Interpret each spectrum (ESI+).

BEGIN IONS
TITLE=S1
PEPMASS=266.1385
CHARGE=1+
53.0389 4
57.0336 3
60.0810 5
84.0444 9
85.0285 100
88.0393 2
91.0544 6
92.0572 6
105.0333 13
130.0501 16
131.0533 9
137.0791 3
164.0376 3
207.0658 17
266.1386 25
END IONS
Small ions: 130.0501 C5H8NO3+, 91.0544 C7H7+, 85.0285 C4H5O2+, 84.0444 C4H6NO+, 60.0810 C3H10N+. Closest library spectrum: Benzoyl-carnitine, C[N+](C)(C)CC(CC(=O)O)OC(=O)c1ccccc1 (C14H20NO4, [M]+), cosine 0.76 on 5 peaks; too weak to name it. It comes off at 7.6 min.

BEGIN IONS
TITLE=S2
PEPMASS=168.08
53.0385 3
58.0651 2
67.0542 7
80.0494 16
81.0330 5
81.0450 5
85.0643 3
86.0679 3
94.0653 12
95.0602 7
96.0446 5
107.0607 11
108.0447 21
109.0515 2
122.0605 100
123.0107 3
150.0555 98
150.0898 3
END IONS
Small ions: 94.0653 C6H8N+, 80.0494 C5H6N+, 67.0542 C5H7+. It comes off at 7.6 min.

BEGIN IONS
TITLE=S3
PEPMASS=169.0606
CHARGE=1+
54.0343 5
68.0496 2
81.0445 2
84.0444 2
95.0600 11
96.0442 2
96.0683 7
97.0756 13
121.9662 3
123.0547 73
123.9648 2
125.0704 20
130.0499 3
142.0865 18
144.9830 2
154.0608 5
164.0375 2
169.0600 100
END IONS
Small ions: 125.0704 C6H9N2O+, 97.0756 C5H9N2+, 95.0600 C5H7N2+, 54.0343 C3H4N+. It comes off at 7.6 min.

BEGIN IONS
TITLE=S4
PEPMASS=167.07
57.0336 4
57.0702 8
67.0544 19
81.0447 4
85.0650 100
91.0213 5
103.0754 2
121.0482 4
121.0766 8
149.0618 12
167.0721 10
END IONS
Small ions: 85.0650 C5H9O+, 67.0544 C5H7+, 57.0702 C4H9+. It comes off at 7.6 min.

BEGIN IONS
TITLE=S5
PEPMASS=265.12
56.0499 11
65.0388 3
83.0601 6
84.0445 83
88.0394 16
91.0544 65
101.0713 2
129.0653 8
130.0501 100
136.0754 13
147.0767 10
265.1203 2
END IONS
Small ions: 147.0767 C5H11N2O3+, 130.0501 C5H8NO3+, 129.0653 C5H9N2O2+, 91.0544 C7H7+, 88.0394 C3H6NO2+, 84.0445 C4H6NO+, 83.0601 C4H7N2+, 56.0499 C3H6N+. It comes off at 7.6 min.

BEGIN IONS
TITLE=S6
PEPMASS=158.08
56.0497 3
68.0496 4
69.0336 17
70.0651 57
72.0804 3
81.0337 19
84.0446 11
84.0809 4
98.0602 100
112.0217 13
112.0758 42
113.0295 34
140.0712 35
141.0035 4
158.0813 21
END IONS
Small ions: 112.0758 C6H10NO+, 98.0602 C5H8NO+, 84.0446 C4H6NO+, 81.0337 C5H5O+, 70.0651 C4H8N+, 69.0336 C4H5O+. It comes off at 7.6 min.

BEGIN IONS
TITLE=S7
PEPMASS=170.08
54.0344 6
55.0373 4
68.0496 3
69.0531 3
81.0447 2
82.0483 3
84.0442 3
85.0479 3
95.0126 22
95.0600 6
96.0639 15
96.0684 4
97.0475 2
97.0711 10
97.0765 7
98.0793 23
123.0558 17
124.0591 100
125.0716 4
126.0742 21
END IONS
Small ions: 95.0600 C5H7N2+, 95.0126 C5H3O2+. It comes off at 7.6 min.

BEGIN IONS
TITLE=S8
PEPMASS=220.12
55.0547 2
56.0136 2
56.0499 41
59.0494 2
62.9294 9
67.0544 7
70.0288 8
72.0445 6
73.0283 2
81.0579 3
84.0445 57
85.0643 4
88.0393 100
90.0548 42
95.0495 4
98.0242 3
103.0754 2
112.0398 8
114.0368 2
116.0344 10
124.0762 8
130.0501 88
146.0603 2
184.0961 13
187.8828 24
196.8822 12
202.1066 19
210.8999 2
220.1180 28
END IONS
Small ions: 130.0501 C5H8NO3+, 116.0344 C4H6NO3+, 84.0445 C4H6NO+, 72.0445 C3H6NO+, 70.0288 C3H4NO+, 67.0544 C5H7+, 56.0499 C3H6N+. It comes off at 7.6 min.

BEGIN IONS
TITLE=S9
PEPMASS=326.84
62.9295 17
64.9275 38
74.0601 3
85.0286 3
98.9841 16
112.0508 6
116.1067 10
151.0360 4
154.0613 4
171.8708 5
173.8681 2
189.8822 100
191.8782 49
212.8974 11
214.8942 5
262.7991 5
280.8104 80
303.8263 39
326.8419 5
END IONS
Likely inorganic or metal-containing ion. It comes off at 7.6 min.

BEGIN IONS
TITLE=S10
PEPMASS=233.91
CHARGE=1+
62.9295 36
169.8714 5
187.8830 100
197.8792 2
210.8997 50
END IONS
Likely inorganic or metal-containing ion. It comes off at 7.6 min.

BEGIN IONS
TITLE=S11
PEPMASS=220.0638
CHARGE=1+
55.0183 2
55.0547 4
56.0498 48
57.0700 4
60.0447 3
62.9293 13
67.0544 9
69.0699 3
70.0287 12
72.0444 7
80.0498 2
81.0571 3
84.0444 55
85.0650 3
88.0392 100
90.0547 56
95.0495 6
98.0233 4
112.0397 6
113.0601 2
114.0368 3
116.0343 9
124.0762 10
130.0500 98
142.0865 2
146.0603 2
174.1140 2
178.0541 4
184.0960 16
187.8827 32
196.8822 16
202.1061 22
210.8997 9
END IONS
Small ions: 130.0500 C5H8NO3+, 124.0762 C7H10NO+, 116.0343 C4H6NO3+, 112.0397 C5H6NO2+, 95.0495 C6H7O+, 90.0547 C3H8NO2+, 88.0392 C3H6NO2+, 84.0444 C4H6NO+, 72.0444 C3H6NO+, 70.0287 C3H4NO+, 67.0544 C5H7+, 56.0498 C3H6N+. It comes off at 7.6 min.

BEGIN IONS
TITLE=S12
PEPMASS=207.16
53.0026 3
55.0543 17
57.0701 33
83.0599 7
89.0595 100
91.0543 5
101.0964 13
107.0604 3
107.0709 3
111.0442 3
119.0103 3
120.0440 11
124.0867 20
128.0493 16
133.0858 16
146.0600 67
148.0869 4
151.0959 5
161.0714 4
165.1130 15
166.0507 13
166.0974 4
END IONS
Small ions: 165.1130 C8H13N4+, 133.0858 C6H13O3+, 124.0867 C6H10N3+, 101.0964 C6H13O+, 89.0595 C4H9O2+, 83.0599 C4H7N2+, 57.0701 C4H9+. It comes off at 7.7 min.

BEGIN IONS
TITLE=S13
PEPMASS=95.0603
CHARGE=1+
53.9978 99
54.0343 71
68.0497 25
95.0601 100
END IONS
Small ions: 68.0497 C4H6N+, 54.0343 C3H4N+. It comes off at 7.7 min.

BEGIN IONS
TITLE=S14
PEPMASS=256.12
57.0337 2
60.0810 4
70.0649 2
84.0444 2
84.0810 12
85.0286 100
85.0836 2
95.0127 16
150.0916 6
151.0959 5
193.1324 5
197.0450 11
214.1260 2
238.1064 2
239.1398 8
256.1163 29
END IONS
Small ions: 150.0916 C9H12NO+, 85.0286 C4H5O2+, 84.0810 C5H10N+. It comes off at 7.7 min.

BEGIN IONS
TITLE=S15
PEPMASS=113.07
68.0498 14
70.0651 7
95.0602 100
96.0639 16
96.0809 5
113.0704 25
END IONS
Small ions: 95.0602 C5H7N2+, 70.0651 C4H8N+, 68.0498 C4H6N+. It comes off at 7.7 min.

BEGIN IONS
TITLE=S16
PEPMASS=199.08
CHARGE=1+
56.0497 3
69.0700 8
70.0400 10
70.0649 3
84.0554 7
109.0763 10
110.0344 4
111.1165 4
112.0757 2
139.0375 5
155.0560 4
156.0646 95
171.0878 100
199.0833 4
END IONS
Small ions: 84.0554 C3H6N3+, 70.0400 C2H4N3+, 69.0700 C5H9+. It comes off at 7.7 min.

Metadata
Source: Homo sapiens
Acquired on: Q Exactive
Method: pHILIC, Q Exactive, positive mode MS/MS
Material: urine
Smoking: ExSmoker
Clinical group: resistant hypertension patients
Extract: chloroform/methanol/water (1:3:1)
Study: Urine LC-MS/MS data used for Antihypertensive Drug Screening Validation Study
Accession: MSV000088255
